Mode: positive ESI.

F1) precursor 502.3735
abundant, > 30 % at m/z 89.060, 121.065 [C8H9O+], 133.086, 165.091 [C10H13O2+], 291.232, 359.206.
less abundant, 10–30 % at m/z 85.102 [C6H13+], 93.070 [C7H9+], 135.081 [C9H11O+], 147.081 [C10H11O+], 149.096 [C10H13O+], 177.112, 209.117, 247.206 [C17H27O+], 485.348 [C27H49O7+ (loss of NH3)].
low abundance, ≤ 10 % at m/z 81.071, 87.045 [C4H7O2+], 91.055, 95.050, 95.086, 105.070, 107.086, 109.102, 119.050, 119.086 [C9H11+], 121.102, 147.117, 159.117, 161.096, 163.112 [C11H15O+], 173.133, 177.127, 191.107 [C12H15O2+], 193.123, 271.154, 335.258.
Annotation: Tentatively CCCCCCCCCc1ccc(OCCOCCOCCOCCOCCOCCO)cc1 or a related isomer (C27H48O7, [M+NH4]+). Class: Benzene and substituted derivatives. RT = 10.7 min.
Ranked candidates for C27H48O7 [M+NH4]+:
- CCCCCCC(C)(C)c1ccc(OCCOCCOCCOCCOCCOCCO)cc1: 21%
- CCCCCCCCCc1ccc(OCCOCCOCCOCCOCCOCCO)cc1: 14%
- something else: 65%

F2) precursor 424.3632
abundant, > 30 % at m/z 89.060, 133.086, 239.149, 407.337.
less abundant, 10–30 % at m/z 85.102 [C6H13+], 117.055 [C5H9O3+], 177.112.
low abundance, ≤ 10 % at m/z 81.070, 83.086 [C6H11+], 87.045, 95.086, 97.102, 99.117 [C7H15+], 107.086 [C8H11+], 109.102, 111.117, 119.086, 121.102, 135.117, 145.102, 151.097 [C6H15O4+], 173.133, 195.122, 213.165, 237.165, 255.175, 257.246, 267.143, 283.170, 287.200, 297.185, 315.196, 325.181, 343.192, 347.224, 375.220.
Annotation: Likely Laureth-5, CCCCCCCCCCCCOCCOCCOCCOCCOCCO or a close isomer (C22H46O6, [M+NH4]+). Class: Organooxygen compounds. RT = 10.7 min.
Ranked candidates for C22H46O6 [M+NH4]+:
- Laureth-5, CCCCCCCCCCCCOCCOCCOCCOCCOCCO: 78%
- something else: 22%

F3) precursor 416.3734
abundant, > 30 % at m/z 132.102 [C6H14NO2+], 311.294, 416.373 [precursor].
less abundant, 10–30 % at m/z 114.092 [C6H12NO+].
low abundance, ≤ 10 % at m/z 88.076 [C4H10NO+], 95.086, 109.102, 119.086, 121.065, 150.112, 272.158, 273.159, 283.264 [C18H35O2+], 339.196, 367.188, 399.254.
Annotation: Tentatively CCCCCCCCCCCCCCCCCC(=O)OCCN(CCO)CCO or a related isomer (C24H49NO4, [M+H]+). Class: Fatty Acyls. RT = 10.7 min.
Ranked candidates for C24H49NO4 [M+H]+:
- CCCCCCCCCCCCCCCCCC(=O)OCCN(CCO)CCO: 62%
- something else: 38%

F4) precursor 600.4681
abundant, > 30 % at m/z 89.060 [C4H9O2+], 133.086 [C6H13O3+].
less abundant, 10–30 % at m/z 177.112 [C8H17O4+], 415.254.
low abundance, ≤ 10 % at m/z 81.071, 87.045 [C4H7O2+], 119.086, 121.101, 131.071 [C6H11O3+], 221.138, 283.177, 327.201, 371.226, 600.472 [precursor].
Annotation: Likely Polidocanol, CCCCCCCCCCCCOCCOCCOCCOCCOCCOCCOCCOCCOCCO or a close isomer (C30H62O10, [M+NH4]+). Class: Organooxygen compounds. RT = 10.7 min.
Ranked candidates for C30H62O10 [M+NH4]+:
- Polidocanol, CCCCCCCCCCCCOCCOCCOCCOCCOCCOCCOCCOCCOCCO: 85%
- something else: 15%

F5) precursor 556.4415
abundant, > 30 % at m/z 89.060 [C4H9O2+], 133.086 [C6H13O3+], 371.227.
less abundant, 10–30 % at m/z 177.112 [C8H17O4+].
low abundance, ≤ 10 % at m/z 87.045 [C4H7O2+], 95.086, 109.102, 121.101, 159.117, 221.138 [C10H21O5+], 283.176 [C12H27O7+], 327.202, 507.265.
Annotation: Tentatively Octaethylene glycol monododecyl ether, CCCCCCCCCCCCOCCOCCOCCOCCOCCOCCOCCOCCO or a related isomer (C28H58O9, [M+NH4]+). Class: Organooxygen compounds. RT = 10.8 min.
Ranked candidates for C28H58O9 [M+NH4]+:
- Octaethylene glycol monododecyl ether, CCCCCCCCCCCCOCCOCCOCCOCCOCCOCCOCCOCCO: 34%
- something else: 66%

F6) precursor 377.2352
abundant, > 30 % at m/z 105.001 [C3H5O2S+], 119.016 [C4H7O2S+].
less abundant, 10–30 % at m/z 85.102 [C6H13+], 87.045 [C4H7O2+], 89.060, 133.086, 195.123 [C8H19O5+].
low abundance, ≤ 10 % at m/z 77.006 [C2H5OS+], 85.065, 97.102, 107.086, 109.102, 113.097 [C7H13O+], 119.086, 121.102, 133.101, 137.027 [C4H9O3S+], 145.101, 151.097, 159.117, 185.133, 191.037 [C7H11O4S+], 225.163, 243.211 [C18H27+], 285.185, 299.201, 317.212, 327.196, 328.198, 345.211 [C18H33O4S+ (loss of CH4O)].
Annotation: Ion C19H37O5S+, likely [M+H]+ of C19H36O5S; structure open. Class: Carboxylic acids and derivatives. A better scan would help confirm this. RT = 10.8 min

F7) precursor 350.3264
abundant, > 30 % at m/z 85.102 [C6H13+], 89.060, 151.097 [C6H15O4+], 333.300.
less abundant, 10–30 % at m/z 133.086.
low abundance, ≤ 10 % at m/z 99.117, 103.039, 103.076, 107.071 [C4H11O3+], 113.133, 185.154.
Annotation: Tentatively 2-[2-(2-tridecoxyethoxy)ethoxy]ethanol, CCCCCCCCCCCCCOCCOCCOCCO or a related isomer (C19H40O4, [M+NH4]+). Class: Organooxygen compounds. RT = 10.8 min.
Ranked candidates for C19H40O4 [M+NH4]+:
- 2-[2-(2-tridecoxyethoxy)ethoxy]ethanol, CCCCCCCCCCCCCOCCOCCOCCO: 57%
- something else: 43%

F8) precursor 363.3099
abundant, > 30 % at m/z 89.060, 133.086.
less abundant, 10–30 % at m/z 85.102 [C6H13+], 195.123 [C8H19O5+].
low abundance, ≤ 10 % at m/z 97.102, 107.071 [C4H11O3+], 151.097 [C6H15O4+], 177.112, 363.310 [precursor].
Annotation: Tentatively 3,6,9,12-Tetraoxatetracosan-1-ol, CCCCCCCCCCCCOCCOCCOCCOCCO or a related isomer (C20H42O5, [M+H]+). Class: Organooxygen compounds. RT = 10.9 min.
Ranked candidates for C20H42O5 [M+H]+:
- 3,6,9,12-Tetraoxatetracosan-1-ol, CCCCCCCCCCCCOCCOCCOCCOCCO: 30%
- 2-[2-[2-[2-(3-methylundecoxy)ethoxy]ethoxy]ethoxy]ethanol, CCCCCCCCC(C)CCOCCOCCOCCOCCO: 3%
- something else: 67%

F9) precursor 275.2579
abundant, > 30 % at m/z 85.102 [C6H13+], 89.060, 107.071 [C4H11O3+].
low abundance, ≤ 10 % at m/z 90.945, 91.055, 95.086, 121.102, 133.102, 145.102, 175.112, 194.110, 215.145, 215.179, 217.160, 257.191, 260.120.
Annotation: Likely 2-(2-dodecoxyethoxy)ethanol, CCCCCCCCCCCCOCCOCCO or a close isomer (C16H34O3, [M+H]+). Class: Organooxygen compounds. RT = 10.9 min.
Ranked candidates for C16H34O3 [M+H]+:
- 2-(2-dodecoxyethoxy)ethanol, CCCCCCCCCCCCOCCOCCO: 74%
- something else: 26%

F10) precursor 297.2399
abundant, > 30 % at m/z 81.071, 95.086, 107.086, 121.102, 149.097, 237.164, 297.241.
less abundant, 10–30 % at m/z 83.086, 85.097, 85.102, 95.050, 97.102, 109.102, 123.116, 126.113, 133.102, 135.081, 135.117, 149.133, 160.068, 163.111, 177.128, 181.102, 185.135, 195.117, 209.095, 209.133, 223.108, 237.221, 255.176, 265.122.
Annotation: Ion formula C16H34NaO3+; adduct and structure open. This ion alone may not settle the call. RT = 10.9 min

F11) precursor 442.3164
abundant, > 30 % at m/z 117.055 [C5H9O3+], 325.330.
less abundant, 10–30 % at m/z 93.070 [C7H9+], 95.086 [C7H11+], 121.065 [C8H9O+], 121.101 [C9H13+], 165.091 [C10H13O2+], 299.149, 324.327 [C21H42NO+].
low abundance, ≤ 10 % at m/z 81.071 [C6H9+], 84.952, 85.102 [C6H13+], 89.060, 105.070 [C8H9+], 109.065 [C7H9O+], 109.102 [C8H13+], 131.086 [C10H11+], 133.101 [C10H13+], 135.081 [C9H11O+], 135.117 [C10H15+], 161.081 [C7H13O4+], 163.112 [C11H15O+], 171.117 [C13H15+], 217.124 [C14H17O2+], 393.244.
Annotation: Ion C24H44NO6+, likely [M+NH4]+ of C24H40O6; structure open. RT = 11.0 min

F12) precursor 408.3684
abundant, > 30 % at m/z 85.102 [C6H13+], 89.060, 133.086, 195.123 [C8H19O5+], 391.342 [C22H47O5+ (loss of NH3)].
less abundant, 10–30 % at m/z 87.045 [C4H7O2+], 117.055 [C5H9O3+], 151.096 [C6H15O4+], 177.112.
low abundance, ≤ 10 % at m/z 81.071 [C6H9+], 83.086 [C6H11+], 97.102 [C7H13+], 99.117, 103.040 [C4H7O3+], 103.076, 107.071 [C4H11O3+], 109.101, 111.118, 121.102, 149.024, 150.027, 163.097, 203.180, 221.191 [C15H25O+], 319.284.
Annotation: Tentatively 2-[2-[2-(2-tetradecoxyethoxy)ethoxy]ethoxy]ethanol, CCCCCCCCCCCCCCOCCOCCOCCOCCO or a related isomer (C22H46O5, [M+NH4]+). Class: Organooxygen compounds. RT = 11.0 min.
Ranked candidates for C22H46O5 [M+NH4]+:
- 2-[2-[2-(2-tetradecoxyethoxy)ethoxy]ethoxy]ethanol, CCCCCCCCCCCCCCOCCOCCOCCOCCO: 68%
- something else: 32%

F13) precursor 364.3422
abundant, > 30 % at m/z 85.102 [C6H13+], 89.060, 151.097 [C6H15O4+].
less abundant, 10–30 % at m/z 133.086, 347.316.
low abundance, ≤ 10 % at m/z 83.086, 87.045, 103.040, 103.076, 107.071, 117.055 [C5H9O3+], 227.201.
Annotation: Tentatively 2-[2-(2-tetradecoxyethoxy)ethoxy]ethanol, CCCCCCCCCCCCCCOCCOCCOCCO or a related isomer (C20H42O4, [M+NH4]+). Class: Organooxygen compounds. RT = 11.0 min.
Ranked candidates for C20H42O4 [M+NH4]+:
- 2-[2-(2-tetradecoxyethoxy)ethoxy]ethanol, CCCCCCCCCCCCCCOCCOCCOCCO: 60%
- something else: 40%

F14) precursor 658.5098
abundant, > 30 % at m/z 89.060 [C4H9O2+], 133.086 [C6H13O3+].
less abundant, 10–30 % at m/z 85.102 [C6H13+], 177.113 [C8H17O4+].
low abundance, ≤ 10 % at m/z 78.006, 81.070 [C6H9+], 83.086, 87.045 [C4H7O2+], 117.091 [C6H13O2+], 131.070, 271.264 [C17H35O2+], 415.448, 613.479.
Annotation: Tentatively C13-Alcohol-10-ethoxylate, CCCCCCCCCCCCCOCCOCCOCCOCCOCCOCCOCCOCCOCCOCCO or a related isomer (C33H68O11, [M+NH4]+). Class: Organooxygen compounds. RT = 11.0 min.
Ranked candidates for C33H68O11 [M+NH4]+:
- C13-Alcohol-10-ethoxylate, CCCCCCCCCCCCCOCCOCCOCCOCCOCCOCCOCCOCCOCCOCCO: 41%
- CC(C)CCCCCCCCCCOCCOCCOCCOCCOCCOCCOCCOCCOCCOCCO: 5%
- something else: 54%

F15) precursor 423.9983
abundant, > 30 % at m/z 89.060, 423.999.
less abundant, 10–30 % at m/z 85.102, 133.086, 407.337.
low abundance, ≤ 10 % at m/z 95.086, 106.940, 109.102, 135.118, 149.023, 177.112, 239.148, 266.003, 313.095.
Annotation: Small ions: 95.086 C7H11+, 89.060 C4H9O2+, 85.102 C6H13+. RT = 11.1 min

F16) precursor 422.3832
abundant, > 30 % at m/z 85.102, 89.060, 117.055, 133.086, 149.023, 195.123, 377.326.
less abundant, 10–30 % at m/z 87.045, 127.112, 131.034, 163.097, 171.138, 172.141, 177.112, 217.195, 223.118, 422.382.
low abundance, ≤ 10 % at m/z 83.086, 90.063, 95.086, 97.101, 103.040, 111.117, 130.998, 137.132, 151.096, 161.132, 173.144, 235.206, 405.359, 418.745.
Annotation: Neutral losses: C2H7N to 377.326. Small ions: 163.097 C7H15O4+, 149.023 C8H5O3+, 133.086 C6H13O3+, 131.034 C5H7O4+, 127.112 C8H15O+, 117.055 C5H9O3+, 103.040 C4H7O3+, 97.101 C7H13+, 89.060 C4H9O2+, 87.045 C4H7O2+, 85.102 C6H13+, 83.086 C6H11+. RT = 11.1 min

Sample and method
Source given for the study: environmental samples
Instrument: Q Exactive
Preparation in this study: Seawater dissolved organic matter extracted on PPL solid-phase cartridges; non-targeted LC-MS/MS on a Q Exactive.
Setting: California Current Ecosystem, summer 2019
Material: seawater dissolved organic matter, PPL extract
Extract: PPL solid-phase extraction
Study: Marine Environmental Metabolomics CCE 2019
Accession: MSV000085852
